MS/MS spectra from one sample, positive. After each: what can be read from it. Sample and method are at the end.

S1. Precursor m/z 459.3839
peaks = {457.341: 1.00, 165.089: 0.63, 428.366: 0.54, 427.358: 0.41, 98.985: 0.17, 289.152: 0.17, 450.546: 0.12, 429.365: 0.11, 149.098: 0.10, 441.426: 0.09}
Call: Precursor loses CH4O to 427.358. It comes off at 9.0 min.

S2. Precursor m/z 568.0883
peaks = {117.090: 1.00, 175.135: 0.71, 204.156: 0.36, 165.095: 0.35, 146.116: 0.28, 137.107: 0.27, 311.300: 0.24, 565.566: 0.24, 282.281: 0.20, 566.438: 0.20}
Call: Low-mass fragments fit 137.107 C8H13N2+. It comes off at 9.0 min.

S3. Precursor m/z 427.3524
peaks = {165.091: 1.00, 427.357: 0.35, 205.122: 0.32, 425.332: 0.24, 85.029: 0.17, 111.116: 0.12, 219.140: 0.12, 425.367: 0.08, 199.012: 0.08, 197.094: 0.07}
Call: Low-mass fragments fit 165.091 C10H13O2+, 111.116 C8H15+, 85.029 C4H5O2+. It comes off at 9.0 min.

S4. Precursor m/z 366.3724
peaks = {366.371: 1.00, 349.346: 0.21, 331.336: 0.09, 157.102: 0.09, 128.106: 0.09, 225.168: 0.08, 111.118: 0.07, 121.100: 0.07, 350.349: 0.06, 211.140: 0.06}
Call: Probably FA 24:1 amide, C24H47NO, as [M+H]+. It comes off at 9.0 min.

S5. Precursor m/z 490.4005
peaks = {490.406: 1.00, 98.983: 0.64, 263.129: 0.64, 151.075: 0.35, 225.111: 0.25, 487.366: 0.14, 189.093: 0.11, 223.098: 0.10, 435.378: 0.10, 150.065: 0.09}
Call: Low-mass fragments fit 151.075 C9H11O2+. It comes off at 9.0 min.

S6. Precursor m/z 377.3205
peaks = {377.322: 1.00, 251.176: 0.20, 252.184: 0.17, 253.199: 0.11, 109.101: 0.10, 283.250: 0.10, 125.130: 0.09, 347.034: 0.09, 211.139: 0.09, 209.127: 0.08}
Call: Low-mass fragments fit 109.101 C8H13+. It comes off at 9.0 min.

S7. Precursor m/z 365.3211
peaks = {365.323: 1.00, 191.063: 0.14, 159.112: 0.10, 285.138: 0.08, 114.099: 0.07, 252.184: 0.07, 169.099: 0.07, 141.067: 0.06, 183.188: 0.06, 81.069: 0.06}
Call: Low-mass fragments fit 81.069 C6H9+. It comes off at 9.0 min.

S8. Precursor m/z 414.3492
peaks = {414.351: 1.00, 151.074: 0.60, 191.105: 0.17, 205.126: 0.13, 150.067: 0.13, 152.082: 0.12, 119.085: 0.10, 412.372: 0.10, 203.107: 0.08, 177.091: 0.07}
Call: Ranked ion formulas (unconfirmed): C24H49NO2P+ (47% of fragment height). Low-mass fragments fit 119.085 C9H11+. It comes off at 9.1 min.

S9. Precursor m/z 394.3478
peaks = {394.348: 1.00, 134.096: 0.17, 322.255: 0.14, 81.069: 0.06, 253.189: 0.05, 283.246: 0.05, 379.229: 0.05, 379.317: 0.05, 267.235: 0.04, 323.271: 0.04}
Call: Low-mass fragments fit 134.096 C9H12N+, 81.069 C6H9+. It comes off at 9.1 min.

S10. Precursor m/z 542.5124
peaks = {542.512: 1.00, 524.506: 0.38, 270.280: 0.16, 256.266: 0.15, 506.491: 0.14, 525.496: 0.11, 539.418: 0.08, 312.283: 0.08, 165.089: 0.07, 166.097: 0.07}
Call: Ion formula C33H68NO4+; adduct and structure open. A better scan would help confirm this. It comes off at 9.1 min.

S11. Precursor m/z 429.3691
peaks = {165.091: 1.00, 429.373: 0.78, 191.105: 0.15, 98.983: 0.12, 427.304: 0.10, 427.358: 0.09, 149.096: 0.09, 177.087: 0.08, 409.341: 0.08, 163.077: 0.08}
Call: Ranked ion formulas (unconfirmed): C24H49N2O4+ (47% of fragment height). It comes off at 9.1 min.

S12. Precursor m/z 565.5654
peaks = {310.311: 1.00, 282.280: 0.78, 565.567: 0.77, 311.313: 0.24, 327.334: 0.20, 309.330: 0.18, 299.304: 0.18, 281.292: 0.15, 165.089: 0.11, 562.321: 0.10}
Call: Ion formula C36H73N2O2+; adduct and structure open. A better scan would help confirm this. It comes off at 9.1 min.

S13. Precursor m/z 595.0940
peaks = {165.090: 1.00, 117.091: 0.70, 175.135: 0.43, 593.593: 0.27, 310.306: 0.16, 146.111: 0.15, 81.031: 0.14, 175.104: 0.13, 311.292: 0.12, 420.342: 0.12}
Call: Low-mass fragments fit 117.091 C6H13O2+. It comes off at 9.1 min.

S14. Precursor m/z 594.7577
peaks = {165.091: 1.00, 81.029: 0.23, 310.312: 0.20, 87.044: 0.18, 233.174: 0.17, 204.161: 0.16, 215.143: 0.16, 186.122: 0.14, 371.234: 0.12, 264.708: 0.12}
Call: Low-mass fragments fit 165.091 C10H13O2+, 87.044 C4H7O2+. It comes off at 9.2 min.

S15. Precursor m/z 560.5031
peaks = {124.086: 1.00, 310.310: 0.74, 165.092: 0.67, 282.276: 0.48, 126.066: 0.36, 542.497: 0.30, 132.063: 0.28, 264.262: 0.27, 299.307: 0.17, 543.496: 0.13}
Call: Tentative composition C36H66NO3+. It comes off at 9.2 min.

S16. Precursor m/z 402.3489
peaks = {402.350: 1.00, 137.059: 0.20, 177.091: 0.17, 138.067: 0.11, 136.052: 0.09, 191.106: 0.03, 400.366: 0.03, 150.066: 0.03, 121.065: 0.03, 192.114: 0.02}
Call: Ranked ion formulas (unconfirmed): C23H49NO2P+ (69% of fragment height). Low-mass fragments fit 121.065 C8H9O+. It comes off at 9.2 min.

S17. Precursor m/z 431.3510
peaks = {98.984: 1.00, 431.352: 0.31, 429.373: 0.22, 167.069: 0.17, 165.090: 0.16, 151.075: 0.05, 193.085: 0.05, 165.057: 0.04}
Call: Tentative composition C28H47O3+. A better scan would help confirm this. Some main peaks are unassigned, so the spectrum may be mixed. It comes off at 9.2 min.

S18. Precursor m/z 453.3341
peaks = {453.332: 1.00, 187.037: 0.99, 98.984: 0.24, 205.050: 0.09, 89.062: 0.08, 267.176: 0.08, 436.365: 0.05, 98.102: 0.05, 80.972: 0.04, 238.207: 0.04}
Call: Ion formula C30H45O3+; adduct and structure open. A better scan would help confirm this. Some main peaks are unassigned, so the spectrum may be mixed. It comes off at 9.2 min.

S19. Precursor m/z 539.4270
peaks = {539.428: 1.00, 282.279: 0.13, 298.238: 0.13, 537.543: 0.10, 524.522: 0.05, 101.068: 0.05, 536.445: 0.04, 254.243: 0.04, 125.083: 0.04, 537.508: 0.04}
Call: No confident match or formula. It comes off at 9.2 min.

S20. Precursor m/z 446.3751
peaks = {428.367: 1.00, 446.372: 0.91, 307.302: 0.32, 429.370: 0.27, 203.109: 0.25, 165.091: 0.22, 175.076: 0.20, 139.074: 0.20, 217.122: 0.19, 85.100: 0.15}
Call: Low-mass fragments fit 85.100 C6H13+. It comes off at 9.3 min.

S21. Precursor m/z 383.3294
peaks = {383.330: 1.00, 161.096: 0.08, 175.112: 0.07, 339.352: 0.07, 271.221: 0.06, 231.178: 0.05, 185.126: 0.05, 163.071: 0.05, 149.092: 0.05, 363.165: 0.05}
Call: Ion formula C27H43O+; adduct and structure open. A better scan would help confirm this. It comes off at 9.3 min.

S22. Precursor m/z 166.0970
peaks = {166.096: (1.00, "C8H12N3O+ (precursor)"), 124.086: (0.92, "C6H10N3+ (loss of C2H2O)"), 84.043: 0.15, 119.082: 0.08, 125.079: 0.08, 148.087: (0.06, "C8H10N3+ (loss of H2O)"), 91.054: (0.06, "C7H7+ (loss of CH5N3O)"), 81.073: 0.05, 126.074: 0.04, 147.118: 0.04}
Call: Likely formula C8H11N3O ([M+H]+, ion C8H12N3O+). Class: Organonitrogen compounds. A better scan would help confirm this. It comes off at 9.3 min.
Possible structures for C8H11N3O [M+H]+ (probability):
N-(2,5-dimethylpyrimidin-4-yl)acetamide, CC(=O)Nc1nc(C)ncc1C (in silico), p=0.06
N-(2,6-dimethylpyrimidin-4-yl)acetamide, CC(=O)Nc1cc(C)nc(C)n1 (in silico), p=0.05
N-(4,6-dimethylpyrimidin-2-yl)acetamide, CC(=O)Nc1nc(C)cc(C)n1, p=0.05
not listed, p=0.84

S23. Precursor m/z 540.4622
peaks = {298.236: (1.00, "C17H32NO3+"), 316.249: 0.29, 299.241: 0.19, 76.039: (0.18, "C2H6NO2+"), 223.206: 0.13, 540.462: (0.11, "C32H62NO5+ (precursor)"), 326.271: 0.08, 205.196: 0.07, 282.279: (0.06, "C18H36NO+"), 317.246: 0.06}
Call: Likely formula C32H61NO5 ([M+H]+, ion C32H62NO5+). Class: Carboxylic acids and derivatives. A better scan would help confirm this. It comes off at 9.3 min.
Possible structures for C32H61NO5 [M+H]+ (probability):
CC(C)CCCCCCCCCCC(=O)OC(CCCCCCCCCCC(C)C)CC(=O)NCC(=O)O, p=0.09
CCCCCCCCCCCCCC(=O)OC(CCCCCCCCCCCCC)CC(=O)NCC(=O)O (in silico), p=0.07
not listed, p=0.84

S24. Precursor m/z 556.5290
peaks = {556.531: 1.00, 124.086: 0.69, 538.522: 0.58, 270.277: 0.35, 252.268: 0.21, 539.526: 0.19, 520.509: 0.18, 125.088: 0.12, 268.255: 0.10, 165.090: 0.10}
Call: Ion formula C34H70NO4+; adduct and structure open. A better scan would help confirm this. It comes off at 9.3 min.

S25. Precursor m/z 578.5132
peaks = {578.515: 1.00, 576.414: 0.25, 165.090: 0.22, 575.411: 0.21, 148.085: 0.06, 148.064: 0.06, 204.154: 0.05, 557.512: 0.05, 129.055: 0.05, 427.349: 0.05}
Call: Tentative composition C36H68NO4+. A better scan would help confirm this. It comes off at 9.3 min.

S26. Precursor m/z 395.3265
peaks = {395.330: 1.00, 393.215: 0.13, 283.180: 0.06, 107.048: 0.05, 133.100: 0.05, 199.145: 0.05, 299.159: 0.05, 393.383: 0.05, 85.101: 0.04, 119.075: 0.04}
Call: Low-mass fragments fit 133.100 C10H13+, 85.101 C6H13+. It comes off at 9.3 min.

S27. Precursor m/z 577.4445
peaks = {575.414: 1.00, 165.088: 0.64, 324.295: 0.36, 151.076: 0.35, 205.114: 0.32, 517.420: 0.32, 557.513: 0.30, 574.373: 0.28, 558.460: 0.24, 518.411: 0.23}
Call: Tentative composition C35H61O6+. Some main peaks are unassigned, so the spectrum may be mixed. It comes off at 9.4 min.

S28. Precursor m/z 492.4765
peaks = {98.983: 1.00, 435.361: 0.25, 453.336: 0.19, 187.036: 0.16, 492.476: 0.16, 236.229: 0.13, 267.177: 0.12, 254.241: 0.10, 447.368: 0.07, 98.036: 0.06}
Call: Ion formula C32H62NO2+; adduct and structure open. A better scan would help confirm this. Some main peaks are unassigned, so the spectrum may be mixed. It comes off at 9.4 min.

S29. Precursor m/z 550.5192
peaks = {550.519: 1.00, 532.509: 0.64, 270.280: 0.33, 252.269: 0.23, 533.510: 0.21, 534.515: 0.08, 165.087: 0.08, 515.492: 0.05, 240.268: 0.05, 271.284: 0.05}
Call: Ion formula C35H68NO3+; adduct and structure open. A better scan would help confirm this. It comes off at 9.4 min.

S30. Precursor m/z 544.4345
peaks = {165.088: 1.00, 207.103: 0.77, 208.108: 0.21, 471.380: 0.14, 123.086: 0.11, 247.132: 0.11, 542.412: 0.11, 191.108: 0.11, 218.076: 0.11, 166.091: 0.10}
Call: Tentative composition C34H58NO4+. It comes off at 9.4 min.

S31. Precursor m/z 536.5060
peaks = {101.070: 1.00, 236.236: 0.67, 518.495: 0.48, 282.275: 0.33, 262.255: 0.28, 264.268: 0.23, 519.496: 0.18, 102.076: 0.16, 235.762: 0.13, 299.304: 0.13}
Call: Ion formula C34H66NO3+; adduct and structure open. A better scan would help confirm this. Some main peaks are unassigned, so the spectrum may be mixed. It comes off at 9.4 min.

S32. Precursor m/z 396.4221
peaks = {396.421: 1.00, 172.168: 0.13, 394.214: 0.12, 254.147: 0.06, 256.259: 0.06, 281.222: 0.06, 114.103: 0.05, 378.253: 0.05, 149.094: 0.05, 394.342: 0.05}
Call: Tentative composition C26H54NO+. A better scan would help confirm this. It comes off at 9.5 min.

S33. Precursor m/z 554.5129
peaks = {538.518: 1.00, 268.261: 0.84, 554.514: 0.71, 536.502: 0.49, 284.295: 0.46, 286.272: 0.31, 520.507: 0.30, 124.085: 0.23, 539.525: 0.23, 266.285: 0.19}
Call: Ion formula C34H68NO4+; adduct and structure open. It comes off at 9.5 min.

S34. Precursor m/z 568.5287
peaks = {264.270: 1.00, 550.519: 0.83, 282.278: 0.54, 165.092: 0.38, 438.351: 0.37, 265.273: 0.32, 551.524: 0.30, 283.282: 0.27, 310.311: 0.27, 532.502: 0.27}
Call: Ion formula C35H70NO4+; adduct and structure open. A better scan would help confirm this. It comes off at 9.5 min.

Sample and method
Species: Homo sapiens
Acquired on: maXis impact HD
Preparation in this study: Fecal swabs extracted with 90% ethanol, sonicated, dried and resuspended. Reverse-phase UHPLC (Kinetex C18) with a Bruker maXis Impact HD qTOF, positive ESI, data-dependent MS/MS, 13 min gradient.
Extract: 90% ethanol-water
Material: stool (fecal swab)
Method: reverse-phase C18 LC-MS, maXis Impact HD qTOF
Title: American Gut Phase 1 - Metabolomics
Accession: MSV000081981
